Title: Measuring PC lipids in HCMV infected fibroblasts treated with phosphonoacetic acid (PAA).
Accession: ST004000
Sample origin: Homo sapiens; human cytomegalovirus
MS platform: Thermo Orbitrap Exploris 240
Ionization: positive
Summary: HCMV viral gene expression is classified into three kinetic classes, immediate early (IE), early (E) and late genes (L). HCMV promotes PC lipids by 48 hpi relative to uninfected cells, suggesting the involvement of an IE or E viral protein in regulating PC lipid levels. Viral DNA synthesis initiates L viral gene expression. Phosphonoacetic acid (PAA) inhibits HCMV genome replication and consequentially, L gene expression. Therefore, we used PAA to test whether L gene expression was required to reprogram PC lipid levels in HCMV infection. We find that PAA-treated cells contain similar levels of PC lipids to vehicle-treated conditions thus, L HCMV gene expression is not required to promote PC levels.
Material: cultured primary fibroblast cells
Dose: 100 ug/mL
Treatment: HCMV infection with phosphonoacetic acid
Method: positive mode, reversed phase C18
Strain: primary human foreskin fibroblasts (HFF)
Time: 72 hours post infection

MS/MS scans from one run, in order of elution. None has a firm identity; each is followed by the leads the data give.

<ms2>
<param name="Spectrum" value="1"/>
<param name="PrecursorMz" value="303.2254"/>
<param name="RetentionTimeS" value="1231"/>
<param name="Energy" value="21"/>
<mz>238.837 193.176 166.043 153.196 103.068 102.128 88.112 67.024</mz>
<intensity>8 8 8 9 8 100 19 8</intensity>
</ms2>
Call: Formula: undetermined. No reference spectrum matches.

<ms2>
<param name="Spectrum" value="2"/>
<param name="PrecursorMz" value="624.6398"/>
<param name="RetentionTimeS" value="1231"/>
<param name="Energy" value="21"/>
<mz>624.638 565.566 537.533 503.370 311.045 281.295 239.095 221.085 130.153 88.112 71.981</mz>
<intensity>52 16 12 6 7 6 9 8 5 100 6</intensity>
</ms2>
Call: Precursor loses C3H9N to 565.566. Formula candidates: C39H82N3O2+, score 0.09. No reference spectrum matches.

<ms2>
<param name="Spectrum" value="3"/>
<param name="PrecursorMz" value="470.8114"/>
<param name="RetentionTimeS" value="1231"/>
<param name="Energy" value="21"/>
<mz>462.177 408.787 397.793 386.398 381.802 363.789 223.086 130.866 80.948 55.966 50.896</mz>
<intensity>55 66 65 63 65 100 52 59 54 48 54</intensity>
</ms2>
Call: Likely inorganic or metal-containing ion. Estimated probability 0.65.

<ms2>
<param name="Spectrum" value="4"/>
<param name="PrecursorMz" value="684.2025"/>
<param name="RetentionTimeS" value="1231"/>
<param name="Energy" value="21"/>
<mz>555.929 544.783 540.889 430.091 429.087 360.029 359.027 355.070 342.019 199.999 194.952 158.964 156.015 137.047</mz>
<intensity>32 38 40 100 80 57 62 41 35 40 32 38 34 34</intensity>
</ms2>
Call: Likely siloxane background ion. This scan alone may not settle the call. Estimated probability 0.93.

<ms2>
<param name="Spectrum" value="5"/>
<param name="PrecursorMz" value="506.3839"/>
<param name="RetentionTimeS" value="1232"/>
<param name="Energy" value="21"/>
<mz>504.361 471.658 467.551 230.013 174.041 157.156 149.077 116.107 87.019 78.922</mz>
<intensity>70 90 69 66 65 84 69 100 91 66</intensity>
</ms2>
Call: Ion formula probably C30H52NO5+. Much of the strong signal is not assigned to this ion.

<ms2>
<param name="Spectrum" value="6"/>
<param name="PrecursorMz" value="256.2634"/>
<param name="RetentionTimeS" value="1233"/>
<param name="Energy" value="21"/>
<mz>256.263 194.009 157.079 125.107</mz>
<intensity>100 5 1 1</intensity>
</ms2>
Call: Composition C16H34NO+; not identified further. May be an in-source fragment.

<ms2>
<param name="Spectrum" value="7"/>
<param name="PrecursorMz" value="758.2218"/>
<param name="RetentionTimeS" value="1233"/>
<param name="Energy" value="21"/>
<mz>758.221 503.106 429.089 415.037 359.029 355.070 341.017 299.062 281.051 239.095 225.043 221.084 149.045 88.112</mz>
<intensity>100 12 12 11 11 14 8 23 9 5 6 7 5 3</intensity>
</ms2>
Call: Formula: undetermined. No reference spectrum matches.

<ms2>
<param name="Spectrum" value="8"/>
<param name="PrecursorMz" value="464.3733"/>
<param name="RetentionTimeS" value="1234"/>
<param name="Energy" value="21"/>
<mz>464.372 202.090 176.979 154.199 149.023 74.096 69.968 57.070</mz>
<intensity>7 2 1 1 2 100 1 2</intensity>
<assignment>"C28H50NO4+ precursor" "" "" "" "" "C4H12N+" "" ""</assignment>
</ms2>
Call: Ion formula probably C28H50NO4+. Estimated probability 0.78.

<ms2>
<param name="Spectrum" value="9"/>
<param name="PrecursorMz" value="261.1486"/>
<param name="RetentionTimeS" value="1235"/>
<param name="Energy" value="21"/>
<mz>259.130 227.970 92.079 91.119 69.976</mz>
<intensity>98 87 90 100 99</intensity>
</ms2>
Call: Composition C16H21O3+; not identified further. This ion alone may not settle the call.

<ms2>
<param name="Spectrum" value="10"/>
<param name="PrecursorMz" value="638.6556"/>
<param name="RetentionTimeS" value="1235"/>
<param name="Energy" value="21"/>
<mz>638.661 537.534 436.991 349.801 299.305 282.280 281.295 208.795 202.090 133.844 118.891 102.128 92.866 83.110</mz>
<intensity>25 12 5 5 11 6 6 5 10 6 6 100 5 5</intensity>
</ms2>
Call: Formula candidates: C40H84N3O2+, score 0.31. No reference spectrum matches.

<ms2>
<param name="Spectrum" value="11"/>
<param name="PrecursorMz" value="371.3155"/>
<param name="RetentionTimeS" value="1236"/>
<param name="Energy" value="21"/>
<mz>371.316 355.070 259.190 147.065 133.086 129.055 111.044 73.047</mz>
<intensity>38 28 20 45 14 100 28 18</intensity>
<assignment>"C22H43O4+ precursor" "" "C14H27O4+ (piece *OC(=O)CCCCC(=O)OCC(CC)CCCC)" "C6H11O4+" "" "C6H9O3+" "C6H7O2+" ""</assignment>
</ms2>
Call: Likely Di(2-ethylhexyl) adipate, CCCCC(CC)COC(=O)CCCCC(=O)OCC(CC)CCCC (C22H42O4, [M+H]+). Class: Fatty Acyls. Estimated probability 0.89.
Possible structures for C22H42O4 [M+H]+ (probability): Di(2-ethylhexyl) adipate, CCCCC(CC)COC(=O)CCCCC(=O)OCC(CC)CCCC: 0.89 | Dioctyl adipate, CCCCCCCCOC(=O)CCCCC(=O)OCCCCCCCC: 0.03 | other: 0.08

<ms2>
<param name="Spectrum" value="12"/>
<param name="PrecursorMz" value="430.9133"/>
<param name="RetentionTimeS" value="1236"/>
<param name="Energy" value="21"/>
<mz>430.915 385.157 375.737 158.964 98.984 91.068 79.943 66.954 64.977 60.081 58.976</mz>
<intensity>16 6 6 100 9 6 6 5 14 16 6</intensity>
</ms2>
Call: Likely inorganic or metal-containing ion. This scan alone may not settle the call. Estimated probability 0.78. The spectrum may be mixed.

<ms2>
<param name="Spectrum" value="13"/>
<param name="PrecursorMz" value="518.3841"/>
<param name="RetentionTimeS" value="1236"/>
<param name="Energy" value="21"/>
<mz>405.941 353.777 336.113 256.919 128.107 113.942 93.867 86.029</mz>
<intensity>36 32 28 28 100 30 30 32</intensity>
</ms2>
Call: Ion formula probably C31H52NO5+. Much of the strong signal is not assigned to this ion.

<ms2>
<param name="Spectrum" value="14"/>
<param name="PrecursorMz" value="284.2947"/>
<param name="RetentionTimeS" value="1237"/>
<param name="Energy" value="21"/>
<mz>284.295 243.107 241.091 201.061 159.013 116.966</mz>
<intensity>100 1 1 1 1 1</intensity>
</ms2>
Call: Composition C18H38NO+; not identified further. May be an in-source fragment.

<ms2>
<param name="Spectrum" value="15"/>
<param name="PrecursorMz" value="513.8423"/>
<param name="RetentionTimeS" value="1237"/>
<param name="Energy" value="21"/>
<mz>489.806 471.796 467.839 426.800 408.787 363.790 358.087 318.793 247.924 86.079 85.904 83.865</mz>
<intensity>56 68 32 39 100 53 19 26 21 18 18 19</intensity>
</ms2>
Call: Likely inorganic or metal-containing ion. Estimated probability 0.80.

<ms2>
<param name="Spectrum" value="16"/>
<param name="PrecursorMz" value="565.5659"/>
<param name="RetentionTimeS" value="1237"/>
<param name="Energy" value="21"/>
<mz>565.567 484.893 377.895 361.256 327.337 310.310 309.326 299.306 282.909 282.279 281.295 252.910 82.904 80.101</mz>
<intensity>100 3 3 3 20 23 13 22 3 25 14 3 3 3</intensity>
<assignment>"C36H73N2O2+ precursor" "" "" "" "C20H43N2O+" "C20H40NO+" "C20H41N2+" "C18H39N2O+" "" "C18H36NO+" "C18H37N2+" "" "" ""</assignment>
</ms2>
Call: [M+H]+ of C36H72N2O2; probably N-[2-(hexadecanoylamino)ethyl]octadecanamide, CCCCCCCCCCCCCCCCCC(=O)NCCNC(=O)CCCCCCCCCCCCCCC or a near isomer. Estimated probability 0.71.
Possible structures for C36H72N2O2 [M+H]+ (probability): N-[2-(hexadecanoylamino)ethyl]octadecanamide, CCCCCCCCCCCCCCCCCC(=O)NCCNC(=O)CCCCCCCCCCCCCCC: 0.71 | other: 0.29

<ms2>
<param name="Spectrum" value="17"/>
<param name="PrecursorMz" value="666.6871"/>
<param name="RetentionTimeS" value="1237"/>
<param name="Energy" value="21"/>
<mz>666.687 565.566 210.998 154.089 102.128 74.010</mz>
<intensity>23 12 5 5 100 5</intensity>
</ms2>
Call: Formula candidates: C42H88N3O2+, score 0.29. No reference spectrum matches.

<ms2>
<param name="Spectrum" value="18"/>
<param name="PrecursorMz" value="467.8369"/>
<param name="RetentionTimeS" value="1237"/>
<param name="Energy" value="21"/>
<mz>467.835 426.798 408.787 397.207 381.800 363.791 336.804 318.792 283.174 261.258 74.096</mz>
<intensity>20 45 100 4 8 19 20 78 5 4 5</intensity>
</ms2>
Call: Likely inorganic or metal-containing ion. Estimated probability 0.80.

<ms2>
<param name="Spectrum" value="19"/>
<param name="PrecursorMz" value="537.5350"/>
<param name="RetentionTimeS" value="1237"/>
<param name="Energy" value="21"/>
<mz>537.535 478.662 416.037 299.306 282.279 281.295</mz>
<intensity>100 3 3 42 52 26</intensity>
<assignment>"C34H69N2O2+ precursor" "" "" "C18H39N2O+" "C18H36NO+" "C18H37N2+"</assignment>
</ms2>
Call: [M+H]+ of C34H68N2O2; probably N-[2-(hexadecanoylamino)ethyl]hexadecanamide, CCCCCCCCCCCCCCCC(=O)NCCNC(=O)CCCCCCCCCCCCCCC or a near isomer. Class: Fatty Acyls. Estimated probability 0.72.
Possible structures for C34H68N2O2 [M+H]+ (probability): N-[2-(hexadecanoylamino)ethyl]hexadecanamide, CCCCCCCCCCCCCCCC(=O)NCCNC(=O)CCCCCCCCCCCCCCC: 0.72 | 2-hexyl-N-[2-(2-hexyldecanoylamino)ethyl]decanamide, CCCCCCCCC(CCCCCC)C(=O)NCCNC(=O)C(CCCCCC)CCCCCCCC: 0.04 | other: 0.24

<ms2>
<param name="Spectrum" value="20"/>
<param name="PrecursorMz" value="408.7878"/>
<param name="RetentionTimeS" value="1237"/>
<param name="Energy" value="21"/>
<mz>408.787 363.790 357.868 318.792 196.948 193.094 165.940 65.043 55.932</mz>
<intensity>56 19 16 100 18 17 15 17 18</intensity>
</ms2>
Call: Likely inorganic or metal-containing ion. Estimated probability 0.65.

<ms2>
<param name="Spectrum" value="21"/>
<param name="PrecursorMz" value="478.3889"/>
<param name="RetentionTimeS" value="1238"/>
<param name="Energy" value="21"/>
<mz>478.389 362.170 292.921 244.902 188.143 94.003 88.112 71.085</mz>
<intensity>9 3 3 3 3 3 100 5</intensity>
<assignment>"C29H52NO4+ precursor" "" "" "" "" "" "C5H14N+" "C5H11+"</assignment>
</ms2>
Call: Ion formula probably C29H52NO4+. Class: Steroids and steroid derivatives. Estimated probability 0.73.

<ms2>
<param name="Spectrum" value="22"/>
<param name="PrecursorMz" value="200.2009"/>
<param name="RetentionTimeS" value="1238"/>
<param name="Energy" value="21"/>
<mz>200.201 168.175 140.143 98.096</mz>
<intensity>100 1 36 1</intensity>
<assignment>"C12H26NO+ precursor" "" "C9H18N+ (C3H8O lost)" ""</assignment>
</ms2>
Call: C12H26NO+; most likely C12H25NO as [M+H]+. No structure assigned. Estimated probability 0.88.

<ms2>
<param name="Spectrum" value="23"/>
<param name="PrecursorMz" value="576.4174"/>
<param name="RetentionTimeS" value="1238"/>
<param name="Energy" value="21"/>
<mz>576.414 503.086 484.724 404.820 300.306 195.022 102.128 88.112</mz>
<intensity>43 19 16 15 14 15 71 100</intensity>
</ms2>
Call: Formula: undetermined. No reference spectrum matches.

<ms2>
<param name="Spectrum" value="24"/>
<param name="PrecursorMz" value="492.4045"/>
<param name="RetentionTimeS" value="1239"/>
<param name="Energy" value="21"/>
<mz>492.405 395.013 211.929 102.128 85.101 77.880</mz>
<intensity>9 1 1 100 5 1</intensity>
<assignment>"C30H54NO4+ precursor" "" "" "C6H16N+" "C6H13+" ""</assignment>
</ms2>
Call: Ion formula probably C30H54NO4+. Estimated probability 0.62.

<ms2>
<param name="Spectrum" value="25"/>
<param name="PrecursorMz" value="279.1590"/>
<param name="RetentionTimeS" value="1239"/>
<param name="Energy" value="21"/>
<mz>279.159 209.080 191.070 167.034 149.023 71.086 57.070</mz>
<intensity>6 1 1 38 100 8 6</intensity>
<assignment>"C16H23O4+ precursor" "" "" "C8H7O4+ (C8H16 lost)" "C8H5O3+ (C8H18O lost)" "C5H11+" "C4H9+"</assignment>
</ms2>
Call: Tentatively MEHP, CCCCC(CC)COC(=O)c1ccccc1C(=O)O (C16H22O4, [M+H]+). Class: Benzene and substituted derivatives. Estimated probability 0.67.
Possible structures for C16H22O4 [M+H]+ (probability): MEHP, CCCCC(CC)COC(=O)c1ccccc1C(=O)O: 0.67 | Octyl hydrogen phthalate, CCCCCCCCOC(=O)c1ccccc1C(=O)O: 0.04 | other: 0.29

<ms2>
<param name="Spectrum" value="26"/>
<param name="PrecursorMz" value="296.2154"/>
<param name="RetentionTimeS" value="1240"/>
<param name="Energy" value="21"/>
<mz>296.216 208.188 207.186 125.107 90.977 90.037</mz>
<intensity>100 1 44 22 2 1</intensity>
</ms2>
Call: Formula candidates: C16H30N3S+, score 0.76. Under C16H30N3S+: main product ions: 207.186 C13H23N2+, 125.107 C7H13N2+. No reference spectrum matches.

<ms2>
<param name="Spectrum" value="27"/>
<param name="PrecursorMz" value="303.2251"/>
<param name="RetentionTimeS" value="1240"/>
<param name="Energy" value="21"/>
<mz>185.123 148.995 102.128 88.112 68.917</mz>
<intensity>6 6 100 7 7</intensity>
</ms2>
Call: Formula: undetermined. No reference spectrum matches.

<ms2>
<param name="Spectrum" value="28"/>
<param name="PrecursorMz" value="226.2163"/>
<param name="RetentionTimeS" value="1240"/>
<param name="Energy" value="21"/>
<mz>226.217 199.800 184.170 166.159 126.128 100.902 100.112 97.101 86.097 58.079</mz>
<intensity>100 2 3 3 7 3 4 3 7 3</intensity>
<assignment>"C14H28NO+ precursor" "" "C11H22NO+ (C3H6 lost)" "C11H20N+ (C3H8O lost)" "C8H16N+ (C6H12O lost)" "" "C6H14N+ (C8H14O lost)" "C7H13+ (C7H15NO lost)" "C5H12N+ (C9H16O lost)" ""</assignment>
</ms2>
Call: Ion formula probably C14H28NO+. Estimated probability 0.51. The spectrum may be mixed.

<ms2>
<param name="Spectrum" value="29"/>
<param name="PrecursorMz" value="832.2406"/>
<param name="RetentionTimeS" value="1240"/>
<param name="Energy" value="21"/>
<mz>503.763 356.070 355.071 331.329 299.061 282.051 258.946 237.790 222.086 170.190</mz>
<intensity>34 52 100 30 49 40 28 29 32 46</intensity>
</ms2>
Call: Likely siloxane background ion. This scan alone may not settle the call. Estimated probability 0.93.
